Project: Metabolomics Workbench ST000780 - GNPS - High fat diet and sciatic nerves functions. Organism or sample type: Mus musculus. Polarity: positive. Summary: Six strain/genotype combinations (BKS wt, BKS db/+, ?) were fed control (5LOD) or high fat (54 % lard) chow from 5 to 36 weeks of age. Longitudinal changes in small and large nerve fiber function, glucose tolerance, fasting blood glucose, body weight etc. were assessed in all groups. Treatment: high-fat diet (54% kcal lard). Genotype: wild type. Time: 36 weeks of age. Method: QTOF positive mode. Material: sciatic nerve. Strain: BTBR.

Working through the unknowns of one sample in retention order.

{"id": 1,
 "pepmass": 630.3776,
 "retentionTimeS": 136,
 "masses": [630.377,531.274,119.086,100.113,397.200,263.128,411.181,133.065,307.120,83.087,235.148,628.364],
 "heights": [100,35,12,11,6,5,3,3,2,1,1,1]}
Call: By mass alone: 119.086 C9H11+, 100.113 C6H14N+. Tentative formulas, best first: C39H52NO6+ (96% of fragment height); C32H57NO9P+ (96% of fragment height).

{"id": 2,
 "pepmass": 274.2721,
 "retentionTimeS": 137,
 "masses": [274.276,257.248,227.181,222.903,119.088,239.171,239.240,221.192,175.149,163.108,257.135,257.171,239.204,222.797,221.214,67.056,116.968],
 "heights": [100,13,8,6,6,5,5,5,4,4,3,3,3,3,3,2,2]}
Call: Tentative composition C16H36NO2+. A better scan would help confirm this.

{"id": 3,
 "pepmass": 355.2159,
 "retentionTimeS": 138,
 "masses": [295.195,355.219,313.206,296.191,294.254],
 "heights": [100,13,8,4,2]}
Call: Neutral losses: C2H4O2 to 295.195. Tentative formulas, best first: C17H31N4O2S+ (86% of fragment height).

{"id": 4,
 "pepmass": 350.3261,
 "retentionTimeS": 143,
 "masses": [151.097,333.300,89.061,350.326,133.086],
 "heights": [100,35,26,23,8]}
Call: Tentatively 2-[2-(2-tridecoxyethoxy)ethoxy]ethanol, CCCCCCCCCCCCCOCCOCCOCCO or a related isomer (C19H40O4, [M+NH4]+). Class: Organooxygen compounds. Estimated probability 0.51.
Peak assignments: 151.097 = C6H15O4+ | 333.300 = C19H41O4+ (loss of NH3) | 350.326 = precursor
Chance of each structure for C19H40O4 [M+NH4]+: 2-[2-(2-tridecoxyethoxy)ethoxy]ethanol, CCCCCCCCCCCCCOCCOCCOCCO: 51% | something else: 49%

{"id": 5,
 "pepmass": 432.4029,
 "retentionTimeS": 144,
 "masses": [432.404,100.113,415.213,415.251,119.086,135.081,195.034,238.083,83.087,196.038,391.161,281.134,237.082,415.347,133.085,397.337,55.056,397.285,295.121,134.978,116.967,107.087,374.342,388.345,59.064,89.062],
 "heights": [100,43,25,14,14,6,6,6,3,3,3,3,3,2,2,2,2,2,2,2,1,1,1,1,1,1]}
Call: By mass alone: 119.086 C9H11+, 100.113 C6H14N+.

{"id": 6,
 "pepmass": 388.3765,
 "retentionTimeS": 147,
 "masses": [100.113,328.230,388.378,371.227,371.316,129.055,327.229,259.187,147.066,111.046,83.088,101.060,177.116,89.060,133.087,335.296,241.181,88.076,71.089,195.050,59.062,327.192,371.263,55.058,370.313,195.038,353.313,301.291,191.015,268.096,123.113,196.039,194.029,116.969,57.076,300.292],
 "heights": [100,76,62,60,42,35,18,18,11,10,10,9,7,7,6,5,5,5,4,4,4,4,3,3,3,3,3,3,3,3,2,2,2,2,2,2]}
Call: By mass alone: 133.087 C6H13O3+, 129.055 C6H9O3+, 101.060 C5H9O2+, 100.113 C6H14N+, 89.060 C4H9O2+.

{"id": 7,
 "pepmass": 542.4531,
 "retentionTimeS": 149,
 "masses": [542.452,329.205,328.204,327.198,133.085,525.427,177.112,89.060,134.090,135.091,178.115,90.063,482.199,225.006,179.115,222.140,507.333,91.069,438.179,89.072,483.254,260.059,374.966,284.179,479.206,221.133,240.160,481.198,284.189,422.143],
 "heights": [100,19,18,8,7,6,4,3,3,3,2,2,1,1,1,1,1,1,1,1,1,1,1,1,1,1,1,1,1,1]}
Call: Tentative composition C28H62NO8+. The selected precursor is its M+2 isotope peak.

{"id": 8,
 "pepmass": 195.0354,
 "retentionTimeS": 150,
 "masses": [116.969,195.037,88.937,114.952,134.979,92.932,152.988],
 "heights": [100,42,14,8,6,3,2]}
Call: Likely inorganic or metal-containing ion. Estimated probability 0.80.

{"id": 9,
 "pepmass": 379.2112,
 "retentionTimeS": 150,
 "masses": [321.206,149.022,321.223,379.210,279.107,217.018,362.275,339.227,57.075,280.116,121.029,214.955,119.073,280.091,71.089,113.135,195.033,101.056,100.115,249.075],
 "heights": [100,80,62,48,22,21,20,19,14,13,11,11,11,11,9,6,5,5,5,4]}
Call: Tentative composition C21H31O6+.

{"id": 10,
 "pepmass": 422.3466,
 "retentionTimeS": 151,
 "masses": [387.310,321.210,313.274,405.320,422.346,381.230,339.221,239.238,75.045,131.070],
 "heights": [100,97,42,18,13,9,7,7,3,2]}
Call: Tentatively [3-(2,3-dihydroxypropoxy)-2-hydroxypropyl] hexadecanoate, CCCCCCCCCCCCCCCC(=O)OCC(O)COCC(O)CO or a related isomer (C22H44O6, [M+NH4]+). Estimated probability 0.62.
Peak assignments: 313.274 = C19H37O3+ | 387.310 = C22H43O5+ (loss of H2O + NH3) | 405.320 = C22H45O6+ (loss of NH3) | 422.346 = precursor
Chance of each structure for C22H44O6 [M+NH4]+: [3-(2,3-dihydroxypropoxy)-2-hydroxypropyl] hexadecanoate, CCCCCCCCCCCCCCCC(=O)OCC(O)COCC(O)CO: 62% | CC(C)CCCCCCCCCCCCC(=O)OCC(O)COCC(O)CO: 6% | [2-(2,3-dihydroxypropoxy)-3-hydroxypropyl] hexadecanoate, CCCCCCCCCCCCCCCC(=O)OCC(CO)OCC(O)CO: 3% | something else: 29%

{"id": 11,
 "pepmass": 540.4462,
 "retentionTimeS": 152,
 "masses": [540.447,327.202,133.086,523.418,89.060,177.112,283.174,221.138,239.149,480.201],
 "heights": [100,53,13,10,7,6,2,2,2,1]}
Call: Likely formula C28H58O8 ([M+NH4]+, ion C28H62NO8+). Estimated probability 0.87.
Peak assignments: 283.174 = C12H27O7+ | 327.202 = C14H31O8+ | 523.418 = C28H59O8+ (loss of NH3) | 540.447 = precursor
Chance of each structure for C28H58O8 [M+NH4]+: CCCCCCCCCCCCCCOCCOCCOCCOCCOCCOCCOCCO: 26% | CCCCCCCCCCCCC(C)OCCOCCOCCOCCOCCOCCOCCO (in silico): 6% | something else: 68%

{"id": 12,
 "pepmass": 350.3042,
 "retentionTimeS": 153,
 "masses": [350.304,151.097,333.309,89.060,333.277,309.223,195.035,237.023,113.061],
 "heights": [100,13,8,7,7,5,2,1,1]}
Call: Tentative composition C22H40NO2+. A better scan would help confirm this.

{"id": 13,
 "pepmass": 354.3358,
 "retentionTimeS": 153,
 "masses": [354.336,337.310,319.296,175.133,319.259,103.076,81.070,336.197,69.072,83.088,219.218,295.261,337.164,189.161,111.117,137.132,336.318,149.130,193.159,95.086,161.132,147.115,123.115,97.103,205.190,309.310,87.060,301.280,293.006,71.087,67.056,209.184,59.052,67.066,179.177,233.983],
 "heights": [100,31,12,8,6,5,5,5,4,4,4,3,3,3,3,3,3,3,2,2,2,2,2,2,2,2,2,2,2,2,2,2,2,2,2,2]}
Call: Tentative composition C22H44NO2+.

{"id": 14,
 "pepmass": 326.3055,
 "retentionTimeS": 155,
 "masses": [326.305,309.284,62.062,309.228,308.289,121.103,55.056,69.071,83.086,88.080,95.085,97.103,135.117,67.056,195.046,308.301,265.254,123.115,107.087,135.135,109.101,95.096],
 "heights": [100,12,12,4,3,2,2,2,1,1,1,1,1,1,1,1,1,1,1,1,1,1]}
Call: Tentative composition C20H40NO2+. A better scan would help confirm this.

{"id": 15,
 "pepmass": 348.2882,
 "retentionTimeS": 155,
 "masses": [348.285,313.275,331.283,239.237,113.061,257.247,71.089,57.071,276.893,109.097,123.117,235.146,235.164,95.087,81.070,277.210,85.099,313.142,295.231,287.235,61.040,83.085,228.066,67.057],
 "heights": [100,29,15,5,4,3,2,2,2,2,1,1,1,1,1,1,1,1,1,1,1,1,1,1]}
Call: By mass alone: 123.117 C9H15+, 113.061 C6H9O2+.
